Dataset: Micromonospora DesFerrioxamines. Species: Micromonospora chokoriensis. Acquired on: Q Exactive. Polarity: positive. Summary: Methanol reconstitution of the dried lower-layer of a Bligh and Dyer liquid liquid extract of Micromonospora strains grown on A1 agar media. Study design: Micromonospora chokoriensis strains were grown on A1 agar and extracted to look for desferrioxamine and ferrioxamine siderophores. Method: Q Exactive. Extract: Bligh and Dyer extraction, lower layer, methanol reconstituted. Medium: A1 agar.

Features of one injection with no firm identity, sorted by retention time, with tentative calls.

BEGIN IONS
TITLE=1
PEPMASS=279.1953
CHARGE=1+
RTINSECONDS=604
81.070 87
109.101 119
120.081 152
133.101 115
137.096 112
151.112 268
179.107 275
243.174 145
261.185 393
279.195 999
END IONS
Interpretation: Neutral losses: H2O to 261.185, 2 H2O to 243.174. Small ions: 151.112 C10H15O+, 137.096 C9H13O+, 133.101 C10H13+, 109.101 C8H13+, 81.070 C6H9+. No formula scored well. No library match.

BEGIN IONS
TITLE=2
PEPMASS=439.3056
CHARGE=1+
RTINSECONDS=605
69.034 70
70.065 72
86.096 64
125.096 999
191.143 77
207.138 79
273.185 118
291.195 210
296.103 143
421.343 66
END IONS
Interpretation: Small ions: 125.096 C8H13O+, 86.096 C5H12N+, 70.065 C4H8N+, 69.034 C4H5O+. No formula scored well. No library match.

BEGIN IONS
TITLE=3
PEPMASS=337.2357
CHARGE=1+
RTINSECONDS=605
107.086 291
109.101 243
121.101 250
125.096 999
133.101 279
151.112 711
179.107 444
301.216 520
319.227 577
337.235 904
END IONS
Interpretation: Small ions: 151.112 C10H15O+, 133.101 C10H13+, 125.096 C8H13O+, 121.101 C9H13+, 109.101 C8H13+, 107.086 C8H11+. No formula scored well. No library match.

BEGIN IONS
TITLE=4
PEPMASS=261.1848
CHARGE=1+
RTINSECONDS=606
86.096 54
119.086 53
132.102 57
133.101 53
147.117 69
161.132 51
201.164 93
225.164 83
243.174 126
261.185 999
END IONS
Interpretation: Neutral losses: H2O to 243.174, 2 H2O to 225.164, C2H4O2 to 201.164. Small ions: 161.132 C12H17+, 147.117 C11H15+, 133.101 C10H13+, 119.086 C9H11+, 86.096 C5H12N+. No formula scored well. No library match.

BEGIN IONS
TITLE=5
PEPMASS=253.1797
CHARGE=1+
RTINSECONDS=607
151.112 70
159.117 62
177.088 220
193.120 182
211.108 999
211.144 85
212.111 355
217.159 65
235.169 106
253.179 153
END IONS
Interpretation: Likely formula C15H24O3 ([M+H]+, ion C15H25O3+). Much of the strong signal is not assigned to this ion.

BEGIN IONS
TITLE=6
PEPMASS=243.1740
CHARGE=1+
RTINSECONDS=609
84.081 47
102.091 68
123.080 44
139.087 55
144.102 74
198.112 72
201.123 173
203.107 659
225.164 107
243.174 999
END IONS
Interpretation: Ion formula probably C17H23O+.

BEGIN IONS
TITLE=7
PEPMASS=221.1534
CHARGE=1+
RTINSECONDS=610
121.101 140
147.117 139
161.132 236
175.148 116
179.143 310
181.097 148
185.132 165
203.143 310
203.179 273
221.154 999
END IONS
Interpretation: Likely formula C14H20O2 ([M+H]+, ion C14H21O2+). Confidence 0.84.
Peaks:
  221.154: C14H21O2+ precursor
  203.143: C14H19O+ loss of H2O
  185.132: C14H17+ loss of 2 H2O
  179.143: C12H19O+ loss of C2H2O
  175.148: C13H19+ loss of CH2O2
  161.132: C12H17+ loss of C2H4O2
  147.117: C11H15+ loss of C3H6O2
  121.101: C9H13+

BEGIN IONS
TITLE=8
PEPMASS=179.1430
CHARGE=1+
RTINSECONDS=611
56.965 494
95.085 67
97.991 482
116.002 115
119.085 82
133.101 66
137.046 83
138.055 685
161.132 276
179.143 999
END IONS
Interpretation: The ion is C12H19O+. Much of the strong signal is not assigned to this ion.

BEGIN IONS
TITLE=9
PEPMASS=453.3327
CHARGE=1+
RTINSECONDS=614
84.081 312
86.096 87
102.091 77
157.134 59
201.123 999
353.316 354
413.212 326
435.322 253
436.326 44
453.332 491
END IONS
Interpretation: Ion formula probably C25H45N2O5+. Confidence 0.75.
Peaks:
  453.332: C25H45N2O5+ precursor
  435.322: C25H43N2O4+ loss of H2O
  353.316: C21H41N2O2+
  201.123: C9H17N2O3+
  157.134: C8H17N2O+
  102.091: C5H12NO+
  86.096: C5H12N+
  84.081: C5H10N+

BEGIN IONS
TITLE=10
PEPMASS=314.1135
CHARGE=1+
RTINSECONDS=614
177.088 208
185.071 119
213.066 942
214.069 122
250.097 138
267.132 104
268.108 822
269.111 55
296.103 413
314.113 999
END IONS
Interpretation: [M+H]+ of C16H15N3O4; best candidate, uncertain: CC(O)C(NC(=O)c1cc2c(cn1)[nH]c1ccccc12)C(=O)O. Confidence 0.60.
Structure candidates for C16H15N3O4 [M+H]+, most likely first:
  60% CC(O)C(NC(=O)c1cc2c(cn1)[nH]c1ccccc12)C(=O)O
  40% other
Peaks:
  314.113: C16H16N3O4+ precursor
  296.103: C16H14N3O3+ loss of H2O
  268.108: C15H14N3O2+ loss of CH2O2
  250.097: C15H12N3O+ loss of CH2O2 + H2O
  213.066: C12H9N2O2+
  185.071: C11H9N2O+

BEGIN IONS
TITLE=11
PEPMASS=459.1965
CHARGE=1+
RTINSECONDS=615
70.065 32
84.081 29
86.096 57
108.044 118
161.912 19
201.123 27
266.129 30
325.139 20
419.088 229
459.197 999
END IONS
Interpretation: Small ions: 108.044 C6H6NO+, 86.096 C5H12N+, 84.081 C5H10N+, 70.065 C4H8N+. No formula scored well. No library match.

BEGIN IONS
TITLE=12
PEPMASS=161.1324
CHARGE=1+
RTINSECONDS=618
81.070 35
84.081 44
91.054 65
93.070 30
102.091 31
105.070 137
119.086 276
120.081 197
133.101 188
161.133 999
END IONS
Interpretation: Neutral losses: C2H4 to 133.101, C3H6 to 119.086, C4H8 to 105.070, C5H8 to 93.070. Small ions: 133.101 C10H13+, 119.086 C9H11+, 105.070 C8H9+, 93.070 C7H9+, 91.054 C7H7+, 81.070 C6H9+. No formula scored well. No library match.

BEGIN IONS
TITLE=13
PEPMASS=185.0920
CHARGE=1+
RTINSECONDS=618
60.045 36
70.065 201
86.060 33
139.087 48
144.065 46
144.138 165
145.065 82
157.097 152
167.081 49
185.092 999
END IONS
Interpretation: Likely formula C8H12N2O3 ([M+H]+, ion C8H13N2O3+). Confidence 0.82.
Structure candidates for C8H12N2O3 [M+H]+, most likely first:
  13% O=C1NC(CO)C(=O)N2CCCC12
  3% O=C1C(CO)NC(=O)N2CCCC12
  84% other
Peaks:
  185.092: C8H13N2O3+ precursor
  167.081: C8H11N2O2+ loss of H2O
  157.097: C7H13N2O2+ loss of CO
  144.065: C6H10NO3+ loss of C2H3N
  139.087: C7H11N2O+ loss of CH2O2
  86.060: C4H8NO+ loss of C4H5NO2
  70.065: C4H8N+
  60.045: C2H6NO+

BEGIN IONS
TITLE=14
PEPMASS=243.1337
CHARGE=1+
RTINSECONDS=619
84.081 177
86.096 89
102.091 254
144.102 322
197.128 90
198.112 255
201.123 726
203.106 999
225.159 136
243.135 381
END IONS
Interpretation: The ion is C11H19N2O4+. Confidence 1.00.
Peaks:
  243.135: C11H19N2O4+ precursor
  201.123: C9H17N2O3+ loss of C2H2O
  198.112: C10H16NO3+ loss of CH3NO
  197.128: C10H17N2O2+ loss of CH2O2
  144.102: C7H14NO2+ loss of C4H5NO2
  102.091: C5H12NO+
  86.096: C5H12N+
  84.081: C5H10N+

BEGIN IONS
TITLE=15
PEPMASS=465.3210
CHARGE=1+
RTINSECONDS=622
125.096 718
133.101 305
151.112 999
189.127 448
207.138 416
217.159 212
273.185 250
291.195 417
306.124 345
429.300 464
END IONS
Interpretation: Ion formula probably C27H45O6+. Confidence 0.89.
Peaks:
  429.300: C27H41O4+ loss of 2 H2O
  291.195: C18H27O3+
  273.185: C18H25O2+
  217.159: C15H21O+
  207.138: C13H19O2+
  189.127: C13H17O+
  151.112: C10H15O+
  133.101: C10H13+
  125.096: C8H13O+
